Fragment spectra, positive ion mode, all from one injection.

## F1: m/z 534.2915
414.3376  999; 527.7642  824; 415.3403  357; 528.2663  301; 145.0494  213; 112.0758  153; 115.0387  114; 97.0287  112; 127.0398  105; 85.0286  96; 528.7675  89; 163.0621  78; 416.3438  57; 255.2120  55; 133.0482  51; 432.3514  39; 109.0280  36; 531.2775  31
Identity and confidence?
Best ion formula, uncertain: C25H44NO11+. Much of the strong signal is not assigned to this ion. RT 242 s.

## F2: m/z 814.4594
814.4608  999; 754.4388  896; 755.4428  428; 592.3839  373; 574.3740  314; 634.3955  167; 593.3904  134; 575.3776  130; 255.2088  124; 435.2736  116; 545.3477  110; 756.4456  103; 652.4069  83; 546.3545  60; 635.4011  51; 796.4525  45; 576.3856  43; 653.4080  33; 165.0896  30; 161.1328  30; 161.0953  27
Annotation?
Mass differences fit C2H4O2 to 754.4388, C6H12O6 to 634.3955. RT 242 s.

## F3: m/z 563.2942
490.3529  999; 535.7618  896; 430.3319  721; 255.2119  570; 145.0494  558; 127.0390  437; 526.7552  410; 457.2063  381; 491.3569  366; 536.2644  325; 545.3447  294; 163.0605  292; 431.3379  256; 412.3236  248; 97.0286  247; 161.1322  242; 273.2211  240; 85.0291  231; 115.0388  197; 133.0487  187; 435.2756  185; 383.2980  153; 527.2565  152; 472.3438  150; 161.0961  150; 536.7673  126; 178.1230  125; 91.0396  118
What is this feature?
Low-mass fragments fit 161.1322 C12H17+, 127.0390 C6H7O3+, 115.0388 C5H7O3+, 97.0286 C5H5O2+, 91.0396 C3H7O3+, 85.0291 C4H5O2+. RT 250 s.

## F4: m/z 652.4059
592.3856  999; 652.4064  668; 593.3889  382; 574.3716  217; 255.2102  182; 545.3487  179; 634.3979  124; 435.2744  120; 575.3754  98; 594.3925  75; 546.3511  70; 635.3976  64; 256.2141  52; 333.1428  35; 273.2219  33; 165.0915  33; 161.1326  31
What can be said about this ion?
Likely formula C35H57NO10 ([M+H]+, ion C35H58NO10+). RT 251 s.
Peaks:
  255.2102: C19H27+
  435.2744: C25H39O6+
  545.3487: C32H49O7+
  574.3716: C33H52NO7+ loss of C2H6O3
  592.3856: C33H54NO8+ loss of C2H4O2
  652.4064: precursor
Ranked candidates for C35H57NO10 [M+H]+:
  CC(=O)OC1CC(CO)CNC12OC1CC3C4CCC5CC(OC6OC(CO)C(O)C(O)C6O)CCC5(C)C4CCC3(C)C1C2C (in silico) 21%
  something else 79%

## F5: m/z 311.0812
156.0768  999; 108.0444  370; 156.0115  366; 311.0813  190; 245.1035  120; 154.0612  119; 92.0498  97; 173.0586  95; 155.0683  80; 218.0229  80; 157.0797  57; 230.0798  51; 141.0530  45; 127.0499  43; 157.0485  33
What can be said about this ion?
[M+H]+ of C12H14N4O4S, probably Sulfadimethoxine, COc1cc(NS(=O)(=O)c2ccc(N)cc2)nc(OC)n1. Likely class: Benzene and substituted derivatives. RT 259 s.
Peaks:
  92.0498: C6H6N+ (*c1ccc(N)cc1)
  108.0444: C6H6NO+
  127.0499: C5H7N2O2+
  154.0612: C6H8N3O2+ (*Nc1cc(OC)nc(OC)n1)
  156.0115: C6H6NO2S+ (*S(=O)(=O)c1ccc(N)cc1)
  156.0768: C6H10N3O2+ (*Nc1cc(OC)nc(OC)n1)
  218.0229: C6H8N3O4S+ (*S(=O)(=O)Nc1cc(OC)nc(OC)n1)
  245.1035: C12H13N4O2+ loss of H2O2S
  311.0813: precursor
Ranked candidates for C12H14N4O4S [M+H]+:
  Sulfadimethoxine, COc1cc(NS(=O)(=O)c2ccc(N)cc2)nc(OC)n1 79%
  sulphamoprine, COc1cc(OC)nc(NS(=O)(=O)c2ccc(N)cc2)n1 9%
  Sulfadoxine, COc1ncnc(NS(=O)(=O)c2ccc(N)cc2)c1OC 5%
  something else 7%

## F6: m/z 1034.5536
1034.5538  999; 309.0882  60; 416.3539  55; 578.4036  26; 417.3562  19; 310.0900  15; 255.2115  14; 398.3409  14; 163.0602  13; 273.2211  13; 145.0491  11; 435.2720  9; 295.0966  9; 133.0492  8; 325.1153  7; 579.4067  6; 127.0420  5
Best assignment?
Likely Tomatine, CC1CCC2(NC1)OC1CC3C4CCC5CC(OC6OC(CO)C(OC7OC(CO)C(O)C(OC8OCC(O)C(O)C8O)C7OC7OC(CO)C(O)C(O)C7O)C(O)C6O)CCC5(C)C4CCC3(C)C1C2C or a close isomer (C50H83NO21, [M+H]+). Likely class: Steroids and steroid derivatives. RT 272 s.
Peaks:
  133.0492: C5H9O4+
  145.0491: C6H9O4+
  163.0602: C6H11O5+
  255.2115: C19H27+
  273.2211: C19H29O+
  295.0966: C18H15O4+
  325.1153: C15H19NO7+•
  398.3409: C27H44NO+
  416.3539: C27H46NO2+
  435.2720: C25H39O6+
  578.4036: C33H56NO7+
  1034.5538: precursor
Ranked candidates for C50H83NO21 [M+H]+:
  Tomatine, CC1CCC2(NC1)OC1CC3C4CCC5CC(OC6OC(CO)C(OC7OC(CO)C(O)C(OC8OCC(O)C(O)C8O)C7OC7OC(CO)C(O)C(O)C7O)C(O)C6O)CCC5(C)C4CCC3(C)C1C2C 86%
  CC1CCC2(NC1)OC1CC3C4CCC5CC(OC6OC(CO)C(OC7OC(CO)C(OC8OCC(O)C(O)C8O)C(O)C7OC7OC(CO)C(O)C(O)C7O)C(O)C6O)CCC5(C)C4CCC3(C)C1C2C 4%
  something else 10%

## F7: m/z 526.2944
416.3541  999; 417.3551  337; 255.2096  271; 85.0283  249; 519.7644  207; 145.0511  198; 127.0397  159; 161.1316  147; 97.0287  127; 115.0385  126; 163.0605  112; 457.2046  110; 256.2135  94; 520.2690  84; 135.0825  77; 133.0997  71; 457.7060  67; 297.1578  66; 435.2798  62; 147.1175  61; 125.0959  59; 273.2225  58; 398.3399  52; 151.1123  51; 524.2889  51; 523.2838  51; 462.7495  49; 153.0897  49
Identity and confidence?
Low-mass fragments fit 161.1316 C12H17+, 151.1123 C10H15O+, 147.1175 C11H15+, 125.0959 C8H13O+, 115.0385 C5H7O3+, 97.0287 C5H5O2+, 85.0283 C4H5O2+. RT 272 s.

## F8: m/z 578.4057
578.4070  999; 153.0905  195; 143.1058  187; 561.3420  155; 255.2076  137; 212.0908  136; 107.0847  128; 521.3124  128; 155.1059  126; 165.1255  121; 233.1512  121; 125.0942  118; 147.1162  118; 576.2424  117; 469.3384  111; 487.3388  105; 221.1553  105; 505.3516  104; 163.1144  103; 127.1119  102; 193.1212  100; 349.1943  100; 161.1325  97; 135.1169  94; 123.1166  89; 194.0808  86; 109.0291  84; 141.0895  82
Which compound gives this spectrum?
Best ion formula, uncertain: C33H56NO7+. RT 274 s.
Peaks:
  107.0847: C8H11+
  109.0291: C6H5O2+
  123.1166: C9H15+
  127.1119: C8H15O+
  135.1169: C10H15+
  143.1058: C8H15O2+
  147.1162: C11H15+
  153.0905: C9H13O2+
  155.1059: C9H15O2+
  161.1325: C12H17+
  193.1212: C12H17O2+
  194.0808: C10H12NO3+
  212.0908: C10H14NO4+
  469.3384: C26H47NO6+•
  505.3516: C30H49O6+ loss of C3H7NO
  578.4070: precursor

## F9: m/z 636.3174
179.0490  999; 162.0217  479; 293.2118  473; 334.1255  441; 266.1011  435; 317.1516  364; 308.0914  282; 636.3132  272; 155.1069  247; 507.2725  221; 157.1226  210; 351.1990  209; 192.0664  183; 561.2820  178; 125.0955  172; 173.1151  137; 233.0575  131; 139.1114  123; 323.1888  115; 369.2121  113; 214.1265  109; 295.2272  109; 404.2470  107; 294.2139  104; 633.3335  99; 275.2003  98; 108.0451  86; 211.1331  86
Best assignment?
Mass differences fit C5H7NO3 to 507.2725. Low-mass fragments fit 157.1226 C9H17O2+, 155.1069 C9H15O2+. RT 280 s.

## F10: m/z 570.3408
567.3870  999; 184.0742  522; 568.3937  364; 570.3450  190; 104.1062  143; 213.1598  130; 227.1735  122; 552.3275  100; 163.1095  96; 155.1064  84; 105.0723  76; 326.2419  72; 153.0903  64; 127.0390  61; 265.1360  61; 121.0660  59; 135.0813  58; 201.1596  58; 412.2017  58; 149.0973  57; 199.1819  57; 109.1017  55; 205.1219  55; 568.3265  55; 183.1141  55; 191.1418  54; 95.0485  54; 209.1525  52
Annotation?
Best ion formula, uncertain: C26H53NO10P+. Another ion of the same compound would help confirm this. Much of the strong signal is not assigned to this ion. RT 282 s.

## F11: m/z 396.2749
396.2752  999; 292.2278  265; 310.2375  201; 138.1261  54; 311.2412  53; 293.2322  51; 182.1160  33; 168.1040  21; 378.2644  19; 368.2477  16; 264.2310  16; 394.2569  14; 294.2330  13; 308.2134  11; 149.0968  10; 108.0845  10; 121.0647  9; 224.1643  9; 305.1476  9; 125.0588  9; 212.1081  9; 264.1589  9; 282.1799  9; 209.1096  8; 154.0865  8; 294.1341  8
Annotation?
Best ion formula, uncertain: C22H38NO5+. RT 285 s.
Peaks:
  264.2310: C17H30NO+
  292.2278: C18H30NO2+
  310.2375: C18H32NO3+ loss of C4H6O2
  378.2644: C22H36NO4+ loss of H2O
  396.2752: precursor

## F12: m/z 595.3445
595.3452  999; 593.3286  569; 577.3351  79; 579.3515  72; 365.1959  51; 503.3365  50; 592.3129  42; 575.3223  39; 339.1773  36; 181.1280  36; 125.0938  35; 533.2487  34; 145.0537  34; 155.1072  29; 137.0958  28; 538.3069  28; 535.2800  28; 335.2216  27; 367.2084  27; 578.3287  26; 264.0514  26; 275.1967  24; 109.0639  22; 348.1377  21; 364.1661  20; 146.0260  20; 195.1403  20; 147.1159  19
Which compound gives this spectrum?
Best ion formula, uncertain: C28H53NO10P+. The selected precursor is its M+1 isotope peak. RT 285 s.

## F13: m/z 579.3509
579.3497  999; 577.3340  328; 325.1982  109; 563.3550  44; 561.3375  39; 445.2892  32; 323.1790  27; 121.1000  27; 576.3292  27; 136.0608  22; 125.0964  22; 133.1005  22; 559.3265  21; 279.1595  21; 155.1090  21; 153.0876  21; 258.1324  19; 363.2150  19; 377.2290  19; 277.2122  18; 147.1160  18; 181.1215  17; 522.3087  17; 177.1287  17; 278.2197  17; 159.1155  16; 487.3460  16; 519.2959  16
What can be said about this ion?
Best ion formula, uncertain: C30H52NaO9+. A better scan would help confirm this. RT 300 s.

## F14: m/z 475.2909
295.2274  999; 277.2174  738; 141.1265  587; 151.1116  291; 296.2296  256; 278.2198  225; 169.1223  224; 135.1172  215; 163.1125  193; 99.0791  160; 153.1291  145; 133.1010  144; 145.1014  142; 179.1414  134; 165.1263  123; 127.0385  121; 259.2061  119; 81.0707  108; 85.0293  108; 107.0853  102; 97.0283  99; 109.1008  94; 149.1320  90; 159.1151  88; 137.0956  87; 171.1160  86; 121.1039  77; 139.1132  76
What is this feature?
Mass differences fit C6H12O6 to 295.2274. Low-mass fragments fit 171.1160 C13H15+, 169.1223 C10H17O2+, 151.1116 C10H15O+, 149.1320 C11H17+, 145.1014 C11H13+, 135.1172 C10H15+, 133.1010 C10H13+, 109.1008 C8H13+, 107.0853 C8H11+, 97.0283 C5H5O2+. RT 304 s.

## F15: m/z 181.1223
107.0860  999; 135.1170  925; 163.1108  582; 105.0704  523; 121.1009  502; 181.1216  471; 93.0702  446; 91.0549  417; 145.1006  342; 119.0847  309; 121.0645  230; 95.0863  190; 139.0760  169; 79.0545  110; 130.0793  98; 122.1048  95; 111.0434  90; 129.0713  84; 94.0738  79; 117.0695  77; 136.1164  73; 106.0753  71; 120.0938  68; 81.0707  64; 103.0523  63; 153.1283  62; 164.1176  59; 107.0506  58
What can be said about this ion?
[M+H]+ of C11H16O2, probably Dihydroactinidiolide, CC1(C)CCCC2(C)OC(=O)C=C12. Likely class: Benzofurans. RT 306 s.
Peaks:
  79.0545: C6H7+
  81.0707: C6H9+
  91.0549: C7H7+ loss of C4H10O2
  93.0702: C7H9+ loss of C4H8O2
  95.0863: C7H11+ loss of C4H6O2
  105.0704: C8H9+ loss of C3H8O2
  107.0860: C8H11+ loss of C3H6O2
  111.0434: C6H7O2+ loss of C5H10
  117.0695: C9H9+ loss of C2H8O2
  119.0847: C9H11+ loss of C2H6O2
  121.0645: C8H9O+ loss of C3H8O
  121.1009: C9H13+ loss of C2H4O2
  135.1170: C10H15+ loss of CH2O2
  139.0760: C8H11O2+ loss of C3H6
  145.1006: C11H13+ loss of 2 H2O
  163.1108: C11H15O+ loss of H2O
  181.1216: precursor
Ranked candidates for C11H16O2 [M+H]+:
  Dihydroactinidiolide, CC1(C)CCCC2(C)OC(=O)C=C12 81%
  something else 19%

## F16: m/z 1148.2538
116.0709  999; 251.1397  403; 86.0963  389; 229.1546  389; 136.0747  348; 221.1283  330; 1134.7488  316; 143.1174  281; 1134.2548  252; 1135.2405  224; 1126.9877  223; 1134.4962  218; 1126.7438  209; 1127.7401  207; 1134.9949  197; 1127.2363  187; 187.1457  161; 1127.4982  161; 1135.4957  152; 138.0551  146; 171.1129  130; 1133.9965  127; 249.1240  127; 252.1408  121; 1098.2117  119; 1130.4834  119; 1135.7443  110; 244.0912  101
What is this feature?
Low-mass fragments fit 171.1129 C8H15N2O2+, 138.0551 C7H8NO2+, 116.0709 C5H10NO2+, 86.0963 C5H12N+. Often a marker: 86.0963 (leucine or isoleucine immonium); isomers are possible. RT 311 s.

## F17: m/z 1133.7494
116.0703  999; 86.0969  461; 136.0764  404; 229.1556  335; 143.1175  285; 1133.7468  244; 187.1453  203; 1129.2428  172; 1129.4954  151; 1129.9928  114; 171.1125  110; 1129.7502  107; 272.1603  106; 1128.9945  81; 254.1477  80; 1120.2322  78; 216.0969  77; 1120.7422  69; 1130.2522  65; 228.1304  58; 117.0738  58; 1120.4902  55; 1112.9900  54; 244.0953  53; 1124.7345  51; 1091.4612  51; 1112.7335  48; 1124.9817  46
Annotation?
Low-mass fragments fit 136.0764 C8H10NO+, 116.0703 C5H10NO2+, 86.0969 C5H12N+. Often a marker: 136.0764 (tyrosine immonium), 86.0969 (leucine or isoleucine immonium); isomers are possible. RT 314 s.

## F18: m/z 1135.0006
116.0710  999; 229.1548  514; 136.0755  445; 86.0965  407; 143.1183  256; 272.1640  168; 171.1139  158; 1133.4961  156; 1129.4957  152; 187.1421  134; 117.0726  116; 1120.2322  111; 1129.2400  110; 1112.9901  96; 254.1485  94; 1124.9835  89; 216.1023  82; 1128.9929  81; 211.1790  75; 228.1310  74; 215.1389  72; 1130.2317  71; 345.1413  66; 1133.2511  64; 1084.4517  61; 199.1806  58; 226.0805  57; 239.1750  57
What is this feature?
Low-mass fragments fit 143.1183 C7H15N2O+, 116.0710 C5H10NO2+, 86.0965 C5H12N+. Often a marker: 86.0965 (leucine or isoleucine immonium); isomers are possible. RT 315 s.

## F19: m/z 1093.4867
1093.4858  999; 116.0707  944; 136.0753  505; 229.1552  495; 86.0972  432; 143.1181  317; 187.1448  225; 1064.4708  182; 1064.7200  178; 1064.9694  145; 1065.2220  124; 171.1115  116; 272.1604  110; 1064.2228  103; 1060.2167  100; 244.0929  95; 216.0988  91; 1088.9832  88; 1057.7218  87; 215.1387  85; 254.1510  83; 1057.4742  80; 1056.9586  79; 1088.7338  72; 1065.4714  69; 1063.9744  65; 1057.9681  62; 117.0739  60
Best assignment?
Low-mass fragments fit 143.1181 C7H15N2O+, 116.0707 C5H10NO2+, 86.0972 C5H12N+. Often a marker: 86.0972 (leucine or isoleucine immonium); isomers are possible. RT 316 s.

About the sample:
Source given for the study: food metagenome
Mass spectrometer: maXis
Preparation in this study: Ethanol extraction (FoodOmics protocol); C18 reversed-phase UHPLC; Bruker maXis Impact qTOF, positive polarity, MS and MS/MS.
Study design: Food and beverage samples (tea, coffee, tomato, meat, milk and yogurt) were profiled by untargeted LC-MS/MS as part of a FoodOmics class project. The design is mainly a survey of food types, with some time-course tomato samples.
Sample metadata: material: tomato; method: C18 reversed-phase UHPLC, maXis Impact, positive mode; extract: ethanol
Study: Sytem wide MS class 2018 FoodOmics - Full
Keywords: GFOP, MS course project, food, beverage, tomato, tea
